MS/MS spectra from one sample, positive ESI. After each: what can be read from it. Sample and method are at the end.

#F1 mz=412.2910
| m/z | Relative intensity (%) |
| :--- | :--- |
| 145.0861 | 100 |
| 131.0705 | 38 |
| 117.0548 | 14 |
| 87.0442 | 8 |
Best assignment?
C19H42NO8+; most likely C19H38O8 as [M+NH4]+. No structure assigned. Confidence 0.83. RT = 7.8 min.
Ranked candidates for C19H38O8 [M+NH4]+: CCCCOCCOCCOCCOCCOCCOCCC(=O)OCC: 46%; CCC(C)COCCOCCOCCOCCOCCOCCC(=O)OC: 4%; something else: 50%
Annotated peaks: 145.0861 C7H13O3+; 131.0705 C6H11O3+; 117.0548 C5H9O3+; 87.0442 C4H7O2+

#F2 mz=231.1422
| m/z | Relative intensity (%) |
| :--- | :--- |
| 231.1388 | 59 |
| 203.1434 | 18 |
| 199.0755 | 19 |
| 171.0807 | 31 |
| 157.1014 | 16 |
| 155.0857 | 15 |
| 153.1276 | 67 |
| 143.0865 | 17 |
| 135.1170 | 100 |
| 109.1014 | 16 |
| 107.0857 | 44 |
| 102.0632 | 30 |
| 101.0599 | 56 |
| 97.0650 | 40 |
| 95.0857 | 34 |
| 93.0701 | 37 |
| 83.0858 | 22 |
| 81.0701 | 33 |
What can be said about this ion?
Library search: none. Tentative formulas, best first: C12H23O2S+ (67% of fragment height). If C12H23O2S+: assigned ions: 153.1276 C10H17O+, 135.1170 C10H15+, 109.1014 C8H13+, 107.0857 C8H11+, 101.0599 C5H9O2+, 97.0650 C6H9O+, 95.0857 C7H11+, 93.0701 C7H9+, 83.0858 C6H11+, 81.0701 C6H9+. RT = 7.8 min

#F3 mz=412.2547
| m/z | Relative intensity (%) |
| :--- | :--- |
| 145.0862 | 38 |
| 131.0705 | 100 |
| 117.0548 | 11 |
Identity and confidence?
C18H38NO9+; most likely C18H34O9 as [M+NH4]+. No structure assigned. Confidence 0.86. RT = 7.8 min.
Annotated peaks: 145.0862 C7H13O3+; 131.0705 C6H11O3+; 117.0548 C5H9O3+

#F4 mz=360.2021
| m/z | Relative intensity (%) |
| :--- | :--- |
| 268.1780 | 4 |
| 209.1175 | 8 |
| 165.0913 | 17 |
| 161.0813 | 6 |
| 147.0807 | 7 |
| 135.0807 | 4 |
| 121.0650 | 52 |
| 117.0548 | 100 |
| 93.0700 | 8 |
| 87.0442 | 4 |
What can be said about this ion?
Tentatively COC(=O)COCCOCCOCCOCCOc1ccccc1 or a related isomer (C17H26O7, [M+NH4]+). Confidence 0.51. RT = 7.8 min.
Ranked candidates for C17H26O7 [M+NH4]+: COC(=O)COCCOCCOCCOCCOc1ccccc1: 36%; something else: 64%
Annotated peaks: 209.1175 C12H17O3+ (C5H13NO4 lost); 165.0913 C10H13O2+ (C7H17NO5 lost); 161.0813 C7H13O4+ (C10H17NO3 lost); 147.0807 C10H11O+; 135.0807 C9H11O+; 121.0650 C8H9O+; 117.0548 C5H9O3+; 93.0700 C7H9+; 87.0442 C4H7O2+

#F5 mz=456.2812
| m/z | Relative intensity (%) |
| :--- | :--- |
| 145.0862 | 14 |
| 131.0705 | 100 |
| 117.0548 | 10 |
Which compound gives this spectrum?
C20H42NO10+; most likely C20H38O10 as [M+NH4]+. No structure assigned. Confidence 0.76. RT = 7.8 min.
Annotated peaks: 145.0862 C7H13O3+; 131.0705 C6H11O3+; 117.0548 C5H9O3+

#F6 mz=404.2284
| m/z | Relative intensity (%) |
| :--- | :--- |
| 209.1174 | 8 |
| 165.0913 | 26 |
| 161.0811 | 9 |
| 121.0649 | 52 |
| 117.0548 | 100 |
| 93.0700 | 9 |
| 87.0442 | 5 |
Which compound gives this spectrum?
Tentatively COC(=O)COCCOCCOCCOCCOCCOc1ccccc1 (C19H30O8, [M+NH4]+). Class: Phenol ethers. Confidence 0.69. RT = 7.8 min.
Ranked candidates for C19H30O8 [M+NH4]+: COC(=O)COCCOCCOCCOCCOCCOc1ccccc1: 69%; something else: 31%
Annotated peaks: 209.1174 C12H17O3+ (C7H17NO5 lost); 165.0913 C10H13O2+; 161.0811 C7H13O4+; 121.0649 C8H9O+; 117.0548 C5H9O3+; 93.0700 C7H9+; 87.0442 C4H7O2+

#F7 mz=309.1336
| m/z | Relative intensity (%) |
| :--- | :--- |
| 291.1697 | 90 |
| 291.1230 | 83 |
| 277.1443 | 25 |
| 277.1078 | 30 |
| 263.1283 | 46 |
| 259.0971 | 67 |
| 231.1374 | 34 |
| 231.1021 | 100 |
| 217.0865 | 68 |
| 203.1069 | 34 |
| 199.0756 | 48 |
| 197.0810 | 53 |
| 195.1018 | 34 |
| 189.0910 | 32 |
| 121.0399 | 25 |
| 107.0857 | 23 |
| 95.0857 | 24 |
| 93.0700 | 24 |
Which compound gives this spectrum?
C16H21O6+; most likely C16H20O6 as [M+H]+. No structure assigned. Confidence 0.81. RT = 7.9 min.
Annotated peaks: 291.1230 C16H19O5+ (H2O lost); 277.1078 C15H17O5+ (CH4O lost); 263.1283 C15H19O4+ (CH2O2 lost); 259.0971 C15H15O4+ (CH6O2 lost); 231.1374 C15H19O2+ (CH2O4 lost); 231.1021 C14H15O3+ (C2H6O3 lost); 217.0865 C13H13O3+ (C3H8O3 lost); 203.1069 C13H15O2+ (C3H6O4 lost); 199.0756 C13H11O2+ (C3H10O4 lost); 197.0810 C10H13O4+ (C6H8O2 lost); 195.1018 C11H15O3+ (C5H6O3 lost); 189.0910 C12H13O2+ (C4H8O4 lost); 107.0857 C8H11+; 95.0857 C7H11+; 93.0700 C7H9+

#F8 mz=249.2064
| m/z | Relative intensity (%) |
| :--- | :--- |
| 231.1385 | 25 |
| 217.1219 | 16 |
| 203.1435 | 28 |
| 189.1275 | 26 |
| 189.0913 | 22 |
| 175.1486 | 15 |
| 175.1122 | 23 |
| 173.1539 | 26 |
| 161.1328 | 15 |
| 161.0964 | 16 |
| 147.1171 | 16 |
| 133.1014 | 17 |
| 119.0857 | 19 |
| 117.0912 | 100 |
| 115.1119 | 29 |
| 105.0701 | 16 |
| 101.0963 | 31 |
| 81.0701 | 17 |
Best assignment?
C13H29O4+; most likely C13H28O4 as [M+H]+. No structure assigned. Confidence 0.79. RT = 7.9 min.
Annotated peaks: 173.1539 C10H21O2+ (C3H8O2 lost); 161.1328 C12H17+ (CH12O4 lost); 147.1171 C11H15+ (C2H14O4 lost); 119.0857 C9H11+ (C4H18O4 lost); 117.0912 C6H13O2+ (C7H16O2 lost); 115.1119 C7H15O+ (C6H14O3 lost); 105.0701 C8H9+ (C5H20O4 lost); 101.0963 C6H13O+ (C7H16O3 lost); 81.0701 C6H9+ (C7H20O4 lost)

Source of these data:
Source given for the study: environmental samples
Instrument: Q Exactive
Sample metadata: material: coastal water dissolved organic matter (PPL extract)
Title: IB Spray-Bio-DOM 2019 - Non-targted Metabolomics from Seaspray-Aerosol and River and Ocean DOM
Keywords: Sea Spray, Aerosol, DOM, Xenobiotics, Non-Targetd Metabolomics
